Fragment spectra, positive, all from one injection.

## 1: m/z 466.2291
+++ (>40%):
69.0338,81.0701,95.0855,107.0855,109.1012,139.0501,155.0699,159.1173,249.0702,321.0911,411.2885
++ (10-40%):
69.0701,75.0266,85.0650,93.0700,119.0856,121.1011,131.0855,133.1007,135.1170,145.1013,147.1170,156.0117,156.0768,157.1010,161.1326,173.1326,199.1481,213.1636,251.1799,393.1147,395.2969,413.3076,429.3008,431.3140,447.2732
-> Fragments with one fitting formula: 173.1326 C13H17+, 161.1326 C12H17+, 159.1173 C12H15+, 157.1010 C12H13+, 147.1170 C11H15+, 145.1013 C11H13+, 139.0501 C6H7N2O2+, 135.1170 C10H15+, 133.1007 C10H13+, 131.0855 C10H11+, 121.1011 C9H13+, 119.0856 C9H11+, 109.1012 C8H13+, 107.0855 C8H11+, 95.0855 C7H11+, 93.0700 C7H9+, 81.0701 C6H9+, 69.0701 C5H9+, 69.0338 C4H5O+. Eluted at 219 s.

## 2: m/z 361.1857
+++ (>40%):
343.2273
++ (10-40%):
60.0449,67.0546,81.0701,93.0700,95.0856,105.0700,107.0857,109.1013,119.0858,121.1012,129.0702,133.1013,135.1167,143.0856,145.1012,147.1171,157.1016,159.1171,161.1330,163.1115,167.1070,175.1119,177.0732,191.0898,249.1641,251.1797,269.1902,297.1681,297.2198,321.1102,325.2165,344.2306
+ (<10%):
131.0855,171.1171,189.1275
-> Fragments with one fitting formula: 171.1171 C13H15+, 161.1330 C12H17+, 159.1171 C12H15+, 157.1016 C12H13+, 147.1171 C11H15+, 145.1012 C11H13+, 143.0856 C11H11+, 135.1167 C10H15+, 133.1013 C10H13+, 131.0855 C10H11+, 129.0702 C10H9+, 121.1012 C9H13+, 119.0858 C9H11+, 109.1013 C8H13+, 107.0857 C8H11+, 105.0700 C8H9+, 95.0856 C7H11+, 93.0700 C7H9+, 81.0701 C6H9+, 67.0546 C5H7+, 60.0449 C2H6NO+. Eluted at 217 s.

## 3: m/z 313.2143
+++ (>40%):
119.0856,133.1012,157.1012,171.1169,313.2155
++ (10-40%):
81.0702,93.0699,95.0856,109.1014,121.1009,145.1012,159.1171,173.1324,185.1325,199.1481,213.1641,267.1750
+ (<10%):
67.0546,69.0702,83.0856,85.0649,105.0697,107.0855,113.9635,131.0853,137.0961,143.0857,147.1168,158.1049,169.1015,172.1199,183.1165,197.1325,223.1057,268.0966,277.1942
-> Ion formula probably C21H29O2+. Eluted at 232 s.
Peaks:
- m/z 313.2155 C21H29O2+ precursor
- m/z 277.1942 C21H25+ (loss of 2 H2O)
- m/z 267.1750 C19H23O+ (loss of C2H6O)
- m/z 213.1641 C16H21+
- m/z 199.1481 C15H19+
- m/z 197.1325 C15H17+
- m/z 185.1325 C14H17+
- m/z 183.1165 C14H15+
- m/z 173.1324 C13H17+
- m/z 171.1169 C13H15+
- m/z 169.1015 C13H13+
- m/z 159.1171 C12H15+
- m/z 157.1012 C12H13+
- m/z 147.1168 C11H15+
- m/z 145.1012 C11H13+
- m/z 143.0857 C11H11+
- m/z 137.0961 C9H13O+
- m/z 133.1012 C10H13+
- m/z 131.0853 C10H11+
- m/z 121.1009 C9H13+
- m/z 119.0856 C9H11+
- m/z 109.1014 C8H13+
- m/z 107.0855 C8H11+
- m/z 105.0697 C8H9+
- m/z 95.0856 C7H11+
- m/z 93.0699 C7H9+
- m/z 85.0649 C5H9O+
- m/z 83.0856 C6H11+
- m/z 81.0702 C6H9+
- m/z 69.0702 C5H9+
- m/z 67.0546 C5H7+

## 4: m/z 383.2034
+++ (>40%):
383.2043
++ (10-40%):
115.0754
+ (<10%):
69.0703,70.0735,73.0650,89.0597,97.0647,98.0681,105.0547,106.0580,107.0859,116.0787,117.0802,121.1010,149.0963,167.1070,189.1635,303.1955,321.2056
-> Fragments with one fitting formula: 121.1010 C9H13+, 107.0859 C8H11+, 105.0547 C4H9O3+, 89.0597 C4H9O2+, 69.0703 C5H9+. Eluted at 232 s.

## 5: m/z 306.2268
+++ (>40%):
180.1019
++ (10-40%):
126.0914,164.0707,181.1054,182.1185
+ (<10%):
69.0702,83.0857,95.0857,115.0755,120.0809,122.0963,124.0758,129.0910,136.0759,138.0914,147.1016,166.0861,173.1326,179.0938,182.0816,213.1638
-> Fragments with one fitting formula: 173.1326 C13H17+, 83.0857 C6H11+. Eluted at 217 s.

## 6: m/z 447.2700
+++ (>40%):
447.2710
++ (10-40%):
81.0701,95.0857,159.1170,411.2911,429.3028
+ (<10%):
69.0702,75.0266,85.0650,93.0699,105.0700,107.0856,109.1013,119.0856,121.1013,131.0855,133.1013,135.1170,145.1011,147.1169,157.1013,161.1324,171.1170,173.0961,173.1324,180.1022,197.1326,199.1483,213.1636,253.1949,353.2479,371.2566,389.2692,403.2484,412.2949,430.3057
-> Likely formula C24H40O6 ([M+Na]+, ion C24H40NaO6+). Class: Steroids and steroid derivatives. Eluted at 221 s.
Peaks:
- m/z 447.2710 C24H40NaO6+ precursor
- m/z 389.2692 C24H37O4+ (loss of H3NaO2)
- m/z 353.2479 C24H33O2+ (loss of H7NaO4)
- m/z 213.1636 C16H21+
- m/z 199.1483 C15H19+
- m/z 197.1326 C15H17+
- m/z 173.1324 C13H17+
- m/z 173.0961 C12H13O+
- m/z 171.1170 C13H15+
- m/z 161.1324 C12H17+
- m/z 159.1170 C12H15+
- m/z 157.1013 C12H13+
- m/z 147.1169 C11H15+
- m/z 145.1011 C11H13+
- m/z 135.1170 C10H15+
- m/z 133.1013 C10H13+
- m/z 131.0855 C10H11+
- m/z 121.1013 C9H13+
- m/z 119.0856 C9H11+
- m/z 109.1013 C8H13+
- m/z 107.0856 C8H11+
- m/z 105.0700 C8H9+
- m/z 95.0857 C7H11+
- m/z 93.0699 C7H9+
- m/z 85.0650 C5H9O+
- m/z 81.0701 C6H9+
- m/z 69.0702 C5H9+

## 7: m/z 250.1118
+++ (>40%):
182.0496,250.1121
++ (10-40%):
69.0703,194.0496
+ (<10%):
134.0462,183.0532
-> [M+H]+ of C11H15N5S; best candidate, uncertain: N-(3-methylbut-2-enyl)-2-methylsulfanyl-7H-purin-6-amine, CSc1nc(NCC=C(C)C)c2[nH]cnc2n1. Eluted at 216 s.
Ranked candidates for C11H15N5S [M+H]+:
- N-(3-methylbut-2-enyl)-2-methylsulfanyl-7H-purin-6-amine, CSc1nc(NCC=C(C)C)c2[nH]cnc2n1, p=62%
- something else, p=38%
Peaks:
- m/z 250.1121 C11H16N5S+ precursor
- m/z 194.0496 C7H8N5S+ (loss of C4H8)
- m/z 182.0496 C6H8N5S+ (loss of C5H8)
- m/z 69.0703 C5H9+

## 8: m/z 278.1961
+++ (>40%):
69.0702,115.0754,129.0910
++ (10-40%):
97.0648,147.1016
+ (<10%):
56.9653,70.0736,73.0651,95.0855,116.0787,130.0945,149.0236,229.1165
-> Ion formula probably C13H28NO5+. Eluted at 217 s.
Peaks:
- m/z 147.1016 C7H15O3+
- m/z 129.0910 C7H13O2+
- m/z 115.0754 C6H11O2+
- m/z 97.0648 C6H9O+
- m/z 73.0651 C4H9O+
- m/z 69.0702 C5H9+

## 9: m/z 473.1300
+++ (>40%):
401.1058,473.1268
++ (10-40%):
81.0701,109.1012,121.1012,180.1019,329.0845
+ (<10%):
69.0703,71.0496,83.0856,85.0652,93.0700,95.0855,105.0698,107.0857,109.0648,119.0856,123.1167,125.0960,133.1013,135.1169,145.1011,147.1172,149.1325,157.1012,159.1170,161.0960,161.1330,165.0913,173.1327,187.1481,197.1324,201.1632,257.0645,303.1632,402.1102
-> Fragments with one fitting formula: 159.1170 C12H15+, 157.1012 C12H13+, 149.1325 C11H17+, 147.1172 C11H15+, 145.1011 C11H13+, 135.1169 C10H15+, 133.1013 C10H13+, 123.1167 C9H15+, 121.1012 C9H13+, 119.0856 C9H11+, 109.1012 C8H13+, 107.0857 C8H11+, 95.0855 C7H11+, 93.0700 C7H9+, 81.0701 C6H9+, 69.0703 C5H9+. Eluted at 218 s.

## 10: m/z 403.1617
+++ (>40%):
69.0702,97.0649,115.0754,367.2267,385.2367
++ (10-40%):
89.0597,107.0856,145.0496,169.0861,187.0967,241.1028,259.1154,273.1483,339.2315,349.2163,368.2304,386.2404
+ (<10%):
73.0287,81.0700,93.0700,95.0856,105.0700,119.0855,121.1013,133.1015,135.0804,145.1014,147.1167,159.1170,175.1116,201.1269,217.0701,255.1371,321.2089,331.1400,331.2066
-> Ion formula probably C18H27O10+. Eluted at 222 s.
Peaks:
- m/z 331.1400 C15H23O8+ (loss of C3H4O2)
- m/z 273.1483 C17H21O3+
- m/z 255.1371 C17H19O2+
- m/z 217.0701 C9H13O6+
- m/z 201.1269 C14H17O+
- m/z 187.0967 C9H15O4+
- m/z 175.1116 C12H15O+
- m/z 169.0861 C9H13O3+
- m/z 159.1170 C12H15+
- m/z 147.1167 C11H15+
- m/z 145.1014 C11H13+
- m/z 145.0496 C6H9O4+
- m/z 135.0804 C9H11O+
- m/z 133.1015 C10H13+
- m/z 121.1013 C9H13+
- m/z 119.0855 C9H11+
- m/z 115.0754 C6H11O2+
- m/z 107.0856 C8H11+
- m/z 105.0700 C8H9+
- m/z 97.0649 C6H9O+
- m/z 95.0856 C7H11+
- m/z 93.0700 C7H9+
- m/z 89.0597 C4H9O2+
- m/z 81.0700 C6H9+
- m/z 73.0287 C3H5O2+
- m/z 69.0702 C5H9+

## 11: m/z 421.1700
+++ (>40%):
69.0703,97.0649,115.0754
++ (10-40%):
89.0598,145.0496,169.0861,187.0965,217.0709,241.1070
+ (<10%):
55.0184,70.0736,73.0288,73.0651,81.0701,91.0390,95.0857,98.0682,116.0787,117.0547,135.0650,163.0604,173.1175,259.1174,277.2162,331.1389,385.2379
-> Ion formula probably C18H29O11+. Eluted at 220 s.
Peaks:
- m/z 331.1389 C15H23O8+ (loss of C3H6O3)
- m/z 259.1174 C12H19O6+
- m/z 241.1070 C12H17O5+
- m/z 217.0709 C9H13O6+
- m/z 187.0965 C9H15O4+
- m/z 169.0861 C9H13O3+
- m/z 163.0604 C6H11O5+
- m/z 145.0496 C6H9O4+
- m/z 135.0650 C5H11O4+
- m/z 117.0547 C5H9O3+
- m/z 115.0754 C6H11O2+
- m/z 97.0649 C6H9O+
- m/z 95.0857 C7H11+
- m/z 91.0390 C3H7O3+
- m/z 89.0598 C4H9O2+
- m/z 81.0701 C6H9+
- m/z 73.0651 C4H9O+
- m/z 73.0288 C3H5O2+
- m/z 69.0703 C5H9+

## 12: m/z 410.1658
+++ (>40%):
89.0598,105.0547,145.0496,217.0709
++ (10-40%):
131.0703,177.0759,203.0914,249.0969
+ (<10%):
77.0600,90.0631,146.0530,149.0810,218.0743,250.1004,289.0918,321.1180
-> Likely formula C16H24O11 ([M+NH4]+, ion C16H28NO11+). Class: Carboxylic acids and derivatives. Eluted at 229 s.
Ranked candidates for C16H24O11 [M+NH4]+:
- COC(=O)C(C)OC(=O)C(C)OC(=O)C(C)OC(=O)C(C)OC(=O)C(C)O (in silico), p=10%
- CC(C=O)OC(=O)C(C)OC(=O)OCCCOC(=O)C(C)OC(=O)C(C)O, p=3%
- something else, p=87%
Peaks:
- m/z 321.1180 C13H21O9+ (loss of C3H7NO2)
- m/z 289.0918 C12H17O8+
- m/z 249.0969 C10H17O7+
- m/z 217.0709 C9H13O6+
- m/z 203.0914 C9H15O5+
- m/z 177.0759 C7H13O5+
- m/z 149.0810 C6H13O4+
- m/z 145.0496 C6H9O4+
- m/z 131.0703 C6H11O3+
- m/z 105.0547 C4H9O3+
- m/z 89.0598 C4H9O2+
- m/z 77.0600 C3H9O2+

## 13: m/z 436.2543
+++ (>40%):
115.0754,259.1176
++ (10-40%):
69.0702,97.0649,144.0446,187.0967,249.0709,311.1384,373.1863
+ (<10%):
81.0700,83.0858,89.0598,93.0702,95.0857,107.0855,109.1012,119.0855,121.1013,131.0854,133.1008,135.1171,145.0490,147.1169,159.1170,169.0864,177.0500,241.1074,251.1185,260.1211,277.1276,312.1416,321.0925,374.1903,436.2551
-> The ion is C20H38NO9+. This scan alone may not settle the call. Eluted at 224 s.
Peaks:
- m/z 436.2551 C20H38NO9+ precursor
- m/z 373.1863 C18H29O8+ (loss of C2H9NO)
- m/z 259.1176 C12H19O6+
- m/z 187.0967 C9H15O4+
- m/z 169.0864 C9H13O3+
- m/z 147.1169 C11H15+
- m/z 135.1171 C10H15+
- m/z 121.1013 C9H13+
- m/z 119.0855 C9H11+
- m/z 115.0754 C6H11O2+
- m/z 109.1012 C8H13+
- m/z 97.0649 C6H9O+
- m/z 95.0857 C7H11+
- m/z 93.0702 C7H9+
- m/z 89.0598 C4H9O2+
- m/z 81.0700 C6H9+
- m/z 69.0702 C5H9+

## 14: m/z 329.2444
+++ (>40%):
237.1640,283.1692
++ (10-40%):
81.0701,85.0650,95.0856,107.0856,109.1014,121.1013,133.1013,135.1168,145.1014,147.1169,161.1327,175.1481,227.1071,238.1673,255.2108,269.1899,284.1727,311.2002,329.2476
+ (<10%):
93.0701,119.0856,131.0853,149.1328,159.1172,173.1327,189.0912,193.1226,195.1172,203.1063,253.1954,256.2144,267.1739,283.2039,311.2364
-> Ion formula probably C20H34NaO2+. This spectrum alone may not be enough to confirm it. Eluted at 227 s.

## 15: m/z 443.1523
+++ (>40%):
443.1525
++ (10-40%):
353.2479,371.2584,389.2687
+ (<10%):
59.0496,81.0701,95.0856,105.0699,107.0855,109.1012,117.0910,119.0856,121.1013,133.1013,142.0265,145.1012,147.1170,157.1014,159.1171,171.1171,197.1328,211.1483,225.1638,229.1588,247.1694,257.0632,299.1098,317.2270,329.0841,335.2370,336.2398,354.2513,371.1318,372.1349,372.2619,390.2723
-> The ion is C18H28NaO11+. This ion alone may not settle the call. Eluted at 218 s.

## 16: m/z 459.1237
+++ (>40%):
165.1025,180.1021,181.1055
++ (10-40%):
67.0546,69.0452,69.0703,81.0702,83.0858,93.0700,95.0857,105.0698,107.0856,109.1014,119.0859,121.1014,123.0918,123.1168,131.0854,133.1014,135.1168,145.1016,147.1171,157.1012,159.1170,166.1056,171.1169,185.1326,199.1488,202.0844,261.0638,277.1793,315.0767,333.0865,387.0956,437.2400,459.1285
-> Fragments with one fitting formula: 171.1169 C13H15+, 159.1170 C12H15+, 157.1012 C12H13+, 147.1171 C11H15+, 145.1016 C11H13+, 135.1168 C10H15+, 133.1014 C10H13+, 131.0854 C10H11+, 123.1168 C9H15+, 123.0918 C7H11N2+, 121.1014 C9H13+, 119.0859 C9H11+, 109.1014 C8H13+, 107.0856 C8H11+, 105.0698 C8H9+, 95.0857 C7H11+, 93.0700 C7H9+, 83.0858 C6H11+, 81.0702 C6H9+, 69.0703 C5H9+, 69.0452 C3H5N2+, 67.0546 C5H7+. Eluted at 223 s.

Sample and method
Sample origin: Rattus norvegicus
Mass spectrometer: Q Exactive
Preparation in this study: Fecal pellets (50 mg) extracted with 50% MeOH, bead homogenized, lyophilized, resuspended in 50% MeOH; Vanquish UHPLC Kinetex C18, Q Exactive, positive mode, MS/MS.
Material: feces
Project: ONR RatStudy
